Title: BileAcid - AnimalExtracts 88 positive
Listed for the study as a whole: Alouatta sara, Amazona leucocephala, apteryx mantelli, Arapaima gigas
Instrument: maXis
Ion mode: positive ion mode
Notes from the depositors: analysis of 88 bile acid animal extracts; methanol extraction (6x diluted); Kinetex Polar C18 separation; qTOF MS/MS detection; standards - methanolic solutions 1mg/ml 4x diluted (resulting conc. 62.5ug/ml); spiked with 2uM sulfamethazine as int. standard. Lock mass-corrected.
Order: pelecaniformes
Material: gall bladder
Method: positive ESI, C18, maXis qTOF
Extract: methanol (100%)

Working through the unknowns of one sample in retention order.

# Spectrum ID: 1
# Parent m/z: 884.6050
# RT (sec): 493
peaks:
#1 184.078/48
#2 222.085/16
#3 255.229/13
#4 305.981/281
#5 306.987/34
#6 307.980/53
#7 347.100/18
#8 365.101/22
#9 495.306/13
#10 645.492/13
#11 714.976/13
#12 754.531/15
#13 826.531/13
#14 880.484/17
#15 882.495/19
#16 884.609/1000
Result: Ion formula C46H87NNaO13+; adduct and structure open. Another ion of the same compound would help confirm this.

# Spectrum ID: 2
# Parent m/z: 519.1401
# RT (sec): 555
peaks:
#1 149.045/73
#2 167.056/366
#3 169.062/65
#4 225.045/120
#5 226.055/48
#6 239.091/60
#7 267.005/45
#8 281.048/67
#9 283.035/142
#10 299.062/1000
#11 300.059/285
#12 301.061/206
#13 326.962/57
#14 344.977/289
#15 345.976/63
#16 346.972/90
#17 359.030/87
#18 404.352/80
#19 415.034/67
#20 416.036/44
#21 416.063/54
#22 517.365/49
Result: Likely siloxane background ion.

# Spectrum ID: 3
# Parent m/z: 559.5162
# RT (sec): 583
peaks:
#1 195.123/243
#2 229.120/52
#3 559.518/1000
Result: Tentatively N-[2-(hexadecanoylamino)ethyl]hexadecanamide, CCCCCCCCCCCCCCCC(=O)NCCNC(=O)CCCCCCCCCCCCCCC or a related isomer (C34H68N2O2, [M+Na]+). Another ion of the same compound would help confirm this.

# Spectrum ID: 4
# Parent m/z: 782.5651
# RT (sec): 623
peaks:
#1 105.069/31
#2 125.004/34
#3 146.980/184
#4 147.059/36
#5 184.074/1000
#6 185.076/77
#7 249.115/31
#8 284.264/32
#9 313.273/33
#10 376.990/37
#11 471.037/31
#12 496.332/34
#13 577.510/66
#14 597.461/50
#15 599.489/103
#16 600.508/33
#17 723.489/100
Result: Best ion formula, uncertain: C42H82NNaO8P+.

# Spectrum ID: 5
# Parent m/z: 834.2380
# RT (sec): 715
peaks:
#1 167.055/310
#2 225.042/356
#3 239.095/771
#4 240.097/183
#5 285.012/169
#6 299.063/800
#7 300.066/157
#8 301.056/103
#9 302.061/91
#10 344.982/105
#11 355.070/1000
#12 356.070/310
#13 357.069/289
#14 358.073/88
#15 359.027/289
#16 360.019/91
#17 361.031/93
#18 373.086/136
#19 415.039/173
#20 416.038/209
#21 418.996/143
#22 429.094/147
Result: Likely siloxane background ion.
